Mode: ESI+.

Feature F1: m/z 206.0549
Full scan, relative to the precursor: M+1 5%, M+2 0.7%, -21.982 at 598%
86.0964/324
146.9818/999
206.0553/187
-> Likely Phosphocholine, C[N+](C)(C)CCOP(=O)([O-])O (C5H14NO4P, [M+Na]+). Likely class: Organic phosphoric acids and derivatives. RT 1258 s.
Peak formulas, by exact mass: 86.0964 C5H12N+; 146.9818 C2H5NaO4P+ (loss of C3H9N); 206.0553 C5H14NNaO4P+ (precursor)
Candidates for C5H14NO4P [M+Na]+, with the chance of each: Phosphocholine, C[N+](C)(C)CCOP(=O)([O-])O: 89%; other: 11%

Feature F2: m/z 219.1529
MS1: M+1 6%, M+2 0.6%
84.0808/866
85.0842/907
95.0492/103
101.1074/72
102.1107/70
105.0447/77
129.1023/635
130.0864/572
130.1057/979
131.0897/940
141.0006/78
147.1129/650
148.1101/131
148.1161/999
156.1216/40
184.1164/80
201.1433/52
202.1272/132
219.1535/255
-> The ion is C9H20N3O3+. The selected precursor is its M+1 isotope peak. RT 1261 s.

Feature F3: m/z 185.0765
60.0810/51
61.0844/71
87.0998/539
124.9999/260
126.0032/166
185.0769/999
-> The ion is C5H15NO4P+. The selected precursor is its M+1 isotope peak. The spectrum may be mixed. RT 1262 s.

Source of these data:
Species: Mus musculus
Acquired on: Thermo Exactive Plus Orbitrap
Material: bone marrow-derived macrophages
Method: HILIC, positive mode
Time: 9 h
Genotype: wild type
Treatment: cystine starvation
This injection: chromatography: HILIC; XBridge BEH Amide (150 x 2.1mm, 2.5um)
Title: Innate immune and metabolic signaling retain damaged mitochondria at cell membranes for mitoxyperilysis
